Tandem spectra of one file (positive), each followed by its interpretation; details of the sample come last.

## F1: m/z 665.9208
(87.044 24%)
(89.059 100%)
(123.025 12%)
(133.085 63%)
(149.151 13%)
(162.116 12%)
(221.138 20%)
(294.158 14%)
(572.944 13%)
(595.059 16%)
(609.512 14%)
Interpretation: No confident formula. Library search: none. The spectrum may be mixed. tR 4.7 min. Collision energy 35.

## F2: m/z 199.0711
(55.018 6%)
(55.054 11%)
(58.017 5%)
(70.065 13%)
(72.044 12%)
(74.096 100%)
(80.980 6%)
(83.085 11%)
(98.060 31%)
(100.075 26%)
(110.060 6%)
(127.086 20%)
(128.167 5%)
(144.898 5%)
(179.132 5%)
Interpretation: Composition C8H11N2O4+; not identified further. Another ion of the same compound would help confirm this. (p = 0.97) The spectrum may be mixed. tR 4.7 min. Collision energy 35.

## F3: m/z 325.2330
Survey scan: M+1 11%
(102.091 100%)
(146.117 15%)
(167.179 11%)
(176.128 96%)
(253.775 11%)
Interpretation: Ranked ion formulas (unconfirmed): C14H33N2O6+ (score 0.15, explains 78%). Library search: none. tR 4.7 min. Collision energy 35.

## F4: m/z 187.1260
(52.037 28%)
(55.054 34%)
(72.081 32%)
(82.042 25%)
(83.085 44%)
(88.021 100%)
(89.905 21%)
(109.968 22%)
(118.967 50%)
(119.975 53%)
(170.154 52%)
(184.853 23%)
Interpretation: Composition C9H19N2S+; not identified further. This scan alone may not settle the call. Much of the strong signal is not assigned to this ion. tR 4.7 min. Collision energy 35.

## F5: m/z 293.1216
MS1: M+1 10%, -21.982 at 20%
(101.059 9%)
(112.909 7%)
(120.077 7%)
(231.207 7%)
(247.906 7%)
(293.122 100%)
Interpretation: Ion formula probably C11H18N4NaO4+. This scan alone may not settle the call. tR 4.7 min. Collision energy 35.

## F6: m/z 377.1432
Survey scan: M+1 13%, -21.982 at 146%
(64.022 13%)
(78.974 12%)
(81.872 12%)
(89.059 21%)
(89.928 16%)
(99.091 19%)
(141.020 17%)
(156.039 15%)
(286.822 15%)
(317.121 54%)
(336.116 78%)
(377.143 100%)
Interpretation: Precursor loses C2H4O2 to 317.121. No confident formula. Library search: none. tR 4.8 min. Collision energy 35.

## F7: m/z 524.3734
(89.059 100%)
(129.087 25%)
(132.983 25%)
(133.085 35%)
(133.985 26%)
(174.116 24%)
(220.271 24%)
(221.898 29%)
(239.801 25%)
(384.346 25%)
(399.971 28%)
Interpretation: No confident formula. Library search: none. The spectrum may be mixed. tR 4.7 min. Collision energy 35.

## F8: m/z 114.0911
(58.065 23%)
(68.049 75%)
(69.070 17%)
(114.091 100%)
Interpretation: Precursor loses C2H6O to 68.049. Assigned ions: 68.049 C4H6N+, 58.065 C3H8N+. Ion C6H12NO+, likely [M+H]+ of C6H11NO; structure open. (p = 0.89) The spectrum may be mixed. tR 4.7 min. Collision energy 35.
Ranked candidates: 2-ethyl-2-hydroxybutanenitrile, CCC(O)(C#N)CC as [M+H]+: 0.06; 2,3-dimethyl-5,6-dihydro-4H-oxazin-2-ium, CC1=[N+](C)OCCC1 as [M]+: 0.04; other: 0.90

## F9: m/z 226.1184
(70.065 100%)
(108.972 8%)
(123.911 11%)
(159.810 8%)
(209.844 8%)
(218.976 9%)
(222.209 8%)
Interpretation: Ion formula probably C10H16N3O3+. (p = 0.51). tR 4.8 min. Collision energy 35.

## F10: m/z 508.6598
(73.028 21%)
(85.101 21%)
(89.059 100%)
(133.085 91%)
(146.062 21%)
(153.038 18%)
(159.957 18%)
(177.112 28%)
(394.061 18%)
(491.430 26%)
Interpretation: No confident formula. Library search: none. The spectrum may be mixed. tR 4.7 min. Collision energy 35.

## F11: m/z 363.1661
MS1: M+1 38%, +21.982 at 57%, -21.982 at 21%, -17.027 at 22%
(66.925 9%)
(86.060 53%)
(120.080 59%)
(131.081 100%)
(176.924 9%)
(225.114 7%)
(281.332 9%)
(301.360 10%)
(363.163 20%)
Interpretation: Fragment formulas: 131.081 C5H11N2O2+, 120.080 C8H10N+, 86.060 C4H8NO+. Ion C17H23N4O5+, likely [M+H]+ of C17H22N4O5; structure open. (p = 0.74). tR 4.7 min. Collision energy 35.
Ranked candidates for C17H22N4O5 [M+H]+: NC(=O)C1CC(O)CN1C(=O)C(Cc1ccccc1)NC(=O)CNC=O (in silico): 0.14; other: 0.86

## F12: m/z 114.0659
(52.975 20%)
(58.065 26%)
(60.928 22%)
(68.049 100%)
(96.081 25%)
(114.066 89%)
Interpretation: Composition C4H8N3O+; not identified further. The spectrum may be mixed. tR 4.7 min. Collision energy 35.

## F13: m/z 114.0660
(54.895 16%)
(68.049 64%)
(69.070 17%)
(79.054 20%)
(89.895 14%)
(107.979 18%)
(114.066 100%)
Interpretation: Ion C4H8N3O+, likely [M+H]+ of C4H7N3O; structure open. The spectrum may be mixed. tR 4.7 min. Collision energy 35.

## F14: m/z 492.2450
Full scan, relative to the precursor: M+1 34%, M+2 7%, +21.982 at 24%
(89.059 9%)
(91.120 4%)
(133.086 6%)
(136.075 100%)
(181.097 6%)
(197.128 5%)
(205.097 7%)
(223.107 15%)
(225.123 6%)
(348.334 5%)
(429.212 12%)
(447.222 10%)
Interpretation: Precursor loses CH3NO to 447.222. Assigned ions: 447.222 C22H31N4O6+, 429.212 C22H29N4O5+, 223.107 C11H15N2O3+, 136.075 C8H10NO+. Ion formula probably C23H34N5O7+. (p = 0.63). tR 4.8 min. Collision energy 35.

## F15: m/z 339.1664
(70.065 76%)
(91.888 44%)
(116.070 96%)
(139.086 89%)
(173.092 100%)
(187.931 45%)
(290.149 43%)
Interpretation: Ion formula probably C15H23N4O5+. This scan alone may not settle the call. (p = 0.72). tR 4.7 min. Collision energy 35.

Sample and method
Acquired on: Obitrap ID-X Tribrid
Run type: pooled QC
Method: HILIC, positive ESI, metabolomics
Sample metadata: material: Bone
Title: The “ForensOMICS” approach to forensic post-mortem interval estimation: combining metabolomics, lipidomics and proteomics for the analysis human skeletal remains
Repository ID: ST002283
